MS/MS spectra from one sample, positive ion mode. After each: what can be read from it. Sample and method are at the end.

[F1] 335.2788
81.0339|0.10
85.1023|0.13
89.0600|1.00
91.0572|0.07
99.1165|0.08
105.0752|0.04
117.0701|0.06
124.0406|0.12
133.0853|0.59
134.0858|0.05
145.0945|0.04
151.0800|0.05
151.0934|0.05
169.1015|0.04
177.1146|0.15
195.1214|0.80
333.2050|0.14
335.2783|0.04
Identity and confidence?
[M+H]+ of C18H38O5; a weak lead is 2-[2-[2-(2-decoxyethoxy)ethoxy]ethoxy]ethanol, CCCCCCCCCCOCCOCCOCCOCCO or something close to it. Confidence 0.52. Retention time: 4.0 min.
Structure candidates for C18H38O5 [M+H]+, most likely first: 52% 2-[2-[2-(2-decoxyethoxy)ethoxy]ethoxy]ethanol, CCCCCCCCCCOCCOCCOCCOCCO | 6% 2-[2-[2-[2-(3-methylnonoxy)ethoxy]ethoxy]ethoxy]ethanol, CCCCCCC(C)CCOCCOCCOCCOCCO | 3% 2-[2-[2-[2-(2-methylnonoxy)ethoxy]ethoxy]ethoxy]ethanol, CCCCCCCC(C)COCCOCCOCCOCCO | 39% something else
Fragment ions: 81.0339 = C5H5O+ | 99.1165 = C7H15+ | 117.0701 = C9H9+ | 195.1214 = C8H19O5+ | 335.2783 = C18H39O5+ (precursor)

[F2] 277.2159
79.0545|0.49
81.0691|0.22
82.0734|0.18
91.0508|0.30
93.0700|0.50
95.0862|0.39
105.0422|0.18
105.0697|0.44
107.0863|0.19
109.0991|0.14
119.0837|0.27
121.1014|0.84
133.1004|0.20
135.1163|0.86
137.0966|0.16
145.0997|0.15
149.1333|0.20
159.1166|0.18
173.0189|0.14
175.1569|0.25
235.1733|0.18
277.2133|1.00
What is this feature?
Tentative formulas, best first: C18H29O2+ (score 0.53, explains 44%). Assuming C18H29O2+: fragment formulas: 159.1166 C12H15+, 137.0966 C9H13O+, 135.1163 C10H15+, 133.1004 C10H13+, 121.1014 C9H13+, 107.0863 C8H11+, 105.0697 C8H9+, 95.0862 C7H11+, 93.0700 C7H9+, 81.0691 C6H9+, 79.0545 C6H7+. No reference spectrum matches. Retention time: 4.0 min.

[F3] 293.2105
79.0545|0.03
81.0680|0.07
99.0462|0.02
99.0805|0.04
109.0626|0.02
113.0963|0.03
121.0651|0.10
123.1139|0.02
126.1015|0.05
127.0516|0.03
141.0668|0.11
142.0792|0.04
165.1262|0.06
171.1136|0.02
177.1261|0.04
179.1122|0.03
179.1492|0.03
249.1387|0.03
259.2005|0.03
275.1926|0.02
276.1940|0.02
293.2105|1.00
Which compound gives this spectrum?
Ion formula C18H29O3+; adduct and structure open. This scan alone may not settle the call. Retention time: 4.0 min.

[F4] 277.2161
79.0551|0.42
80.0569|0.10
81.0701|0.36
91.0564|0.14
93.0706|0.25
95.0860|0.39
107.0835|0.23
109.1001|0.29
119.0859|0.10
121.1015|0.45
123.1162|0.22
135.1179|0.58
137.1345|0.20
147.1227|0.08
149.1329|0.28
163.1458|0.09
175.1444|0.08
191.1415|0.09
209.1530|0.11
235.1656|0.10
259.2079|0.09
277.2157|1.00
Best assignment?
Ion formula C18H29O2+; adduct and structure open. Retention time: 4.0 min.

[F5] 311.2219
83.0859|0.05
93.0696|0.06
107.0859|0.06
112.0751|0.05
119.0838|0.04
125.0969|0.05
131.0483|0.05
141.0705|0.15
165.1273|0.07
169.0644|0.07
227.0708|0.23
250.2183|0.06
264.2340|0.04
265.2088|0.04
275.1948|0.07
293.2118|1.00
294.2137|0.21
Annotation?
C18H31O4+; most likely C18H30O4 as [M+H]+. No structure assigned. Retention time: 4.0 min.

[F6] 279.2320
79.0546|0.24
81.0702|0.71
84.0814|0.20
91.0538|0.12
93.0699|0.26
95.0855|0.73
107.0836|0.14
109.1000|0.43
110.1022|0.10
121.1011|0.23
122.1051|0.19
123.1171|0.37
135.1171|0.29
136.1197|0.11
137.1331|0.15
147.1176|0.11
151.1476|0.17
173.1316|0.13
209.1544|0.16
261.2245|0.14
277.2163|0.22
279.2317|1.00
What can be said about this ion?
Low-mass fragments fit 151.1476 C11H19+, 135.1171 C10H15+, 123.1171 C9H15+, 121.1011 C9H13+, 95.0855 C7H11+, 93.0699 C7H9+, 91.0538 C7H7+, 81.0702 C6H9+, 79.0546 C6H7+. Formula: undetermined. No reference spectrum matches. Retention time: 4.0 min.

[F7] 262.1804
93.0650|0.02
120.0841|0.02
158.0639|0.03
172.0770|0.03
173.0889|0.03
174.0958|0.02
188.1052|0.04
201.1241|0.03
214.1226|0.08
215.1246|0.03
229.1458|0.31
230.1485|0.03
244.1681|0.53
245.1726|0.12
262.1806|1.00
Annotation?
Ion formula C16H24NO2+; adduct and structure open. This scan alone may not settle the call. Retention time: 4.0 min.

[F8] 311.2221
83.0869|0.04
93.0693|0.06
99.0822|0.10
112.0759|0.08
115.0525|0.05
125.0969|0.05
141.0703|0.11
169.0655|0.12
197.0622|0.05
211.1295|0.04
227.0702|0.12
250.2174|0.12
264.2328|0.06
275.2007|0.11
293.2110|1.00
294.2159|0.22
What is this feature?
C18H31O4+; most likely C18H30O4 as [M+H]+. No structure assigned. Confidence 0.83. Retention time: 4.0 min.
Fragment ions: 93.0693 = C7H9+ | 141.0703 = C11H9+ | 275.2007 = C18H27O2+ (2 H2O lost) | 293.2110 = C18H29O3+ (H2O lost)

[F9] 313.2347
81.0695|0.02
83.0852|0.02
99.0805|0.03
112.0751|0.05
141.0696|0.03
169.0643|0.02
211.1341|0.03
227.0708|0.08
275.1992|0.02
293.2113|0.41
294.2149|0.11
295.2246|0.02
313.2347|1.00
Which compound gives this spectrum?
Ion formula C16H34NaO4+; adduct and structure open. Another ion of the same compound would help confirm this. Retention time: 4.1 min.

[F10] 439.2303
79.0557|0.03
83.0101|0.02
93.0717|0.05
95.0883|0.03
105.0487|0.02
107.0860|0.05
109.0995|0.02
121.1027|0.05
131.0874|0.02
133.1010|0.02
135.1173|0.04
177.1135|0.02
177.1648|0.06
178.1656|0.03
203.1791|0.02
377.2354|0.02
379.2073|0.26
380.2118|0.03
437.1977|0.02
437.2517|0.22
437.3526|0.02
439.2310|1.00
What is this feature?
Best ion formula, uncertain: C21H36NaO8+. Retention time: 4.1 min.

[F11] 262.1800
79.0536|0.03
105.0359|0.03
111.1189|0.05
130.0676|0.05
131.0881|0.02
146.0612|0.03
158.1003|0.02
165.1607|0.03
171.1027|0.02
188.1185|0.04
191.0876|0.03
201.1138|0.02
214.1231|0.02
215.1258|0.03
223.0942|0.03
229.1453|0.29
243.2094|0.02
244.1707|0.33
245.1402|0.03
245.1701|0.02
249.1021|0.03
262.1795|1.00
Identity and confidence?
Ion formula C16H24NO2+; adduct and structure open. Retention time: 4.1 min.

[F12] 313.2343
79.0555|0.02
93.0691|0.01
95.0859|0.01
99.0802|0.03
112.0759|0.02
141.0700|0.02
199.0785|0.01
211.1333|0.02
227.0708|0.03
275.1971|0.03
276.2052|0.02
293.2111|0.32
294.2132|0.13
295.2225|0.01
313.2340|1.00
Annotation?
Ion formula C16H34NaO4+; adduct and structure open. Another ion of the same compound would help confirm this. Retention time: 4.1 min.

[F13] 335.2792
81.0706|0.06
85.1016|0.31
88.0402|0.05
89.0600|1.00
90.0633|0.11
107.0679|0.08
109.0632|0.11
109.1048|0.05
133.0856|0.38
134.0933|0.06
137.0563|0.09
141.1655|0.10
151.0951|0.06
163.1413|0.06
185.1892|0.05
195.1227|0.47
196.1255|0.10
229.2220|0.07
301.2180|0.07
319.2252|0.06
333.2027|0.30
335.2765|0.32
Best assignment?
C18H39O5+; most likely C18H38O5 as [M+H]+. No structure assigned. This scan alone may not settle the call. Confidence 0.81. Retention time: 4.1 min.
Structure candidates for C18H38O5 [M+H]+, most likely first: 27% 2-[2-[2-(2-decoxyethoxy)ethoxy]ethoxy]ethanol, CCCCCCCCCCOCCOCCOCCOCCO | 5% 2-[2-[2-[2-(3-methylnonoxy)ethoxy]ethoxy]ethoxy]ethanol, CCCCCCC(C)CCOCCOCCOCCOCCO | 5% 2-[2-[2-[2-(2-methylnonoxy)ethoxy]ethoxy]ethoxy]ethanol, CCCCCCCC(C)COCCOCCOCCOCCO | 3% 2-[2-[2-[2-(6-methylnonoxy)ethoxy]ethoxy]ethoxy]ethanol, CCCC(C)CCCCCOCCOCCOCCOCCO | 3% 2-[2-[2-[2-(4-methylnonoxy)ethoxy]ethoxy]ethoxy]ethanol, CCCCCC(C)CCCOCCOCCOCCOCCO | 57% something else
Fragment ions: 81.0706 = C6H9+ | 85.1016 = C6H13+ | 185.1892 = C12H25O+ | 195.1227 = C8H19O5+ | 335.2765 = C18H39O5+ (precursor)

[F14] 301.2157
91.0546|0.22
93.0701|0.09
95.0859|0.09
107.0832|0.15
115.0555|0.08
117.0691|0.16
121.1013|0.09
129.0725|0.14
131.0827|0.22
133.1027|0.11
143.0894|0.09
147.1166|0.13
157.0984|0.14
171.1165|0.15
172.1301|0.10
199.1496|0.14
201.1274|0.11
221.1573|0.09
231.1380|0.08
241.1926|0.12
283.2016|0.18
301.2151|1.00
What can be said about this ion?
Ion formula C20H29O2+; adduct and structure open. Retention time: 4.1 min.

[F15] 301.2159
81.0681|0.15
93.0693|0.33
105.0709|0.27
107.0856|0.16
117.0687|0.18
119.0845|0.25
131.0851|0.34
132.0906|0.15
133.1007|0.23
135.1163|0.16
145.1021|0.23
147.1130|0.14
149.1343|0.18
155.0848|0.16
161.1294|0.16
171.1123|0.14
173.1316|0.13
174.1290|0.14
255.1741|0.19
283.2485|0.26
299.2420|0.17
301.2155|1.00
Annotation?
Ion formula C20H29O2+; adduct and structure open. Retention time: 4.1 min.

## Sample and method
Source: Homo sapiens
Instrument: maXis
Preparation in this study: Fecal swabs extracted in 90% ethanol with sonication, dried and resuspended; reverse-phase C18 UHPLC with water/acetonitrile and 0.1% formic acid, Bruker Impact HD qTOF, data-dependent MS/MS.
Extract: 90% ethanol
Material: feces (swab extract)
Study: AMG 500 09202016
